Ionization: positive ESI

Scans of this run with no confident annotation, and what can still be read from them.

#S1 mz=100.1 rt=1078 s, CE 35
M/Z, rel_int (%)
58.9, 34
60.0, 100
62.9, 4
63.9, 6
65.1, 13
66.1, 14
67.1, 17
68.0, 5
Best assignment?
Ion formula probably C5H10NO+. The call may need more than this one scan.

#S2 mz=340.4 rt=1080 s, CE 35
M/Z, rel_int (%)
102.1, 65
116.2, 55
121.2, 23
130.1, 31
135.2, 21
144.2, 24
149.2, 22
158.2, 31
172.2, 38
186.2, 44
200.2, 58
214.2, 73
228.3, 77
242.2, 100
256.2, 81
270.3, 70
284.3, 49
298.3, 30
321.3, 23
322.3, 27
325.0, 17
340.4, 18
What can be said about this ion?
Ion formula probably C22H46NO+. The call may need more than this one scan.

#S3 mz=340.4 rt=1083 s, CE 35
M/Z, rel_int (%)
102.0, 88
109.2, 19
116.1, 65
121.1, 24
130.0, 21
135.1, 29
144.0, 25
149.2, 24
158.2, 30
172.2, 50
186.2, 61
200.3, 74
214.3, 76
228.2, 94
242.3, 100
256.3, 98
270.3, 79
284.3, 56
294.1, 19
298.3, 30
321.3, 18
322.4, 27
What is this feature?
Ion formula probably C22H46NO+. The call may need more than this one scan.

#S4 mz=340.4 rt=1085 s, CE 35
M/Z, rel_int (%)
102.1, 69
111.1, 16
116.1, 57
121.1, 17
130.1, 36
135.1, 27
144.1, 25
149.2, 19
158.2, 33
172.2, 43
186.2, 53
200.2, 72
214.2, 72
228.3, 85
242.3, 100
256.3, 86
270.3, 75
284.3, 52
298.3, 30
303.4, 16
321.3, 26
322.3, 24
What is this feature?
Ion formula probably C22H46NO+. The call may need more than this one scan.

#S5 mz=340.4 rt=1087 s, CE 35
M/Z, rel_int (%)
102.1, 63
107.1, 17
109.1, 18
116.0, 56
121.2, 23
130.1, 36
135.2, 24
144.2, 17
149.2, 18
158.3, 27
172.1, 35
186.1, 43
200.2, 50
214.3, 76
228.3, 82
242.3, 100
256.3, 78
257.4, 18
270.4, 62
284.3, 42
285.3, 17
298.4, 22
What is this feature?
Ion formula probably C22H46NO+. The call may need more than this one scan.

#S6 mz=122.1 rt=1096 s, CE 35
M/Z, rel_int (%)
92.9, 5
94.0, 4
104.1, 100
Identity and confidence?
Ion formula probably C8H12N+. The call may need more than this one scan.

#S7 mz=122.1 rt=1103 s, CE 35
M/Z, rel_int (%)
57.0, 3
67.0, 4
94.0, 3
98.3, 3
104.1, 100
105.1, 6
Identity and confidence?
Ion formula probably C8H12N+. The call may need more than this one scan.

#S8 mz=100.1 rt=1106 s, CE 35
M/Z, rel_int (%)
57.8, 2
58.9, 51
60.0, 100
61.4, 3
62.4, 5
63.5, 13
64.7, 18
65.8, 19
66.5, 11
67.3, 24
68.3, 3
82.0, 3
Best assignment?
Ion formula probably C5H10NO+. The call may need more than this one scan.

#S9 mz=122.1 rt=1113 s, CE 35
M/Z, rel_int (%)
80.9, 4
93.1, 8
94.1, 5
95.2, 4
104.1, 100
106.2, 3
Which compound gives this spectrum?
Ion formula probably C8H12N+. The call may need more than this one scan.

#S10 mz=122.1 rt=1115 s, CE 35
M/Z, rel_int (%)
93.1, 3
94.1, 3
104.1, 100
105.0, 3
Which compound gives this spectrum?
Ion formula probably C8H12N+. The call may need more than this one scan.

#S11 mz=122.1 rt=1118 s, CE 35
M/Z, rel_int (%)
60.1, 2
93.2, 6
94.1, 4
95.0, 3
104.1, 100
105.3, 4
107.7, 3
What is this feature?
Ion formula probably C8H12N+. The call may need more than this one scan.

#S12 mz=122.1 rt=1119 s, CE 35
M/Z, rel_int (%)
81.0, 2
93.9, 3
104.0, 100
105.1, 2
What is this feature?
Ion formula probably C8H12N+. The call may need more than this one scan.

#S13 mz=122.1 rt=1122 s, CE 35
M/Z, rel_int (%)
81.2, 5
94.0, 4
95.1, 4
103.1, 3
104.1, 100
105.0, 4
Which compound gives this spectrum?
Ion formula probably C8H12N+. The call may need more than this one scan.

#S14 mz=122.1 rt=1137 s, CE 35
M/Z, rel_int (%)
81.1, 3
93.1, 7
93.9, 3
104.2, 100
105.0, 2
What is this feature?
Ion formula probably C8H12N+. The call may need more than this one scan.

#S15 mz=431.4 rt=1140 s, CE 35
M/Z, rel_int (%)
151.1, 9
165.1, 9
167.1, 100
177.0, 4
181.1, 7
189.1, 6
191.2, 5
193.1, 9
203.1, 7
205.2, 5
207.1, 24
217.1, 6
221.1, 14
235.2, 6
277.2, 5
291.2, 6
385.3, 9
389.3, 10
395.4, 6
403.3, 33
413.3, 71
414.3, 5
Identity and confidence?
Ion formula probably C28H47O3+. The call may need more than this one scan.

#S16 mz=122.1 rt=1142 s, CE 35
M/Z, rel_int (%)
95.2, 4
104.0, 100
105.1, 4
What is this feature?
Ion formula probably C8H12N+. The call may need more than this one scan.

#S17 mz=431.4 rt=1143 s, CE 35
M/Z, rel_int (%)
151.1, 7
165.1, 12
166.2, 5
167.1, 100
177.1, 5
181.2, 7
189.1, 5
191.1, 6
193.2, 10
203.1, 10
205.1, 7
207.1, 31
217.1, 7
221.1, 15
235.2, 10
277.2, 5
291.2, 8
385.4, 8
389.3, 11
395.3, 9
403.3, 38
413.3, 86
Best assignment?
Ion formula probably C28H47O3+. The call may need more than this one scan.

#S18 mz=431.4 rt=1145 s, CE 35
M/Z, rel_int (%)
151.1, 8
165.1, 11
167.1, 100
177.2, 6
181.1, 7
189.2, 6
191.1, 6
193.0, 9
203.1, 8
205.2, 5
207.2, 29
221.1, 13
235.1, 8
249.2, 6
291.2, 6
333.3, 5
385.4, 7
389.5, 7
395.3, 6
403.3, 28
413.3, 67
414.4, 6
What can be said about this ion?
Ion formula probably C28H47O3+. The call may need more than this one scan.

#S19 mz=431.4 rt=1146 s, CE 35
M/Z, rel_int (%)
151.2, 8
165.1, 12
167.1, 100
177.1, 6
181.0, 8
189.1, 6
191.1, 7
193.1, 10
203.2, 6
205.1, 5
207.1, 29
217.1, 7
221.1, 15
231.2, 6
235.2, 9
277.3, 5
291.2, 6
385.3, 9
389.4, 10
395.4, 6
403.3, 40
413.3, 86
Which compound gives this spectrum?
Ion formula probably C28H47O3+. The call may need more than this one scan.

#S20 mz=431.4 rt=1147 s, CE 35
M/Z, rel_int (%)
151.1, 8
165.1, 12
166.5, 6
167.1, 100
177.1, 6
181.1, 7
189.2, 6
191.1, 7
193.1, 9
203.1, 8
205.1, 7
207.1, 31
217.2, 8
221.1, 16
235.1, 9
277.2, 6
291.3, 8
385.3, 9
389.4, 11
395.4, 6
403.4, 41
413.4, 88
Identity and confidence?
Ion formula probably C28H47O3+. The call may need more than this one scan.

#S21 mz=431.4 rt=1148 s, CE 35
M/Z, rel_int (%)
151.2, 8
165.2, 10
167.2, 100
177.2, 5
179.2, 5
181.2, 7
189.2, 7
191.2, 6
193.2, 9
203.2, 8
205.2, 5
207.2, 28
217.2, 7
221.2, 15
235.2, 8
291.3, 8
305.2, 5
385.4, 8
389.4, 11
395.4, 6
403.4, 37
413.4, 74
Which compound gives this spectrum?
Ion formula probably C28H47O3+. The call may need more than this one scan.

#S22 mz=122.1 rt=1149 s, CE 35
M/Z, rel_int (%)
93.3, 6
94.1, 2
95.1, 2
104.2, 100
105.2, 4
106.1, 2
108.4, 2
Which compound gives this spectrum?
Ion formula probably C8H12N+. The call may need more than this one scan.
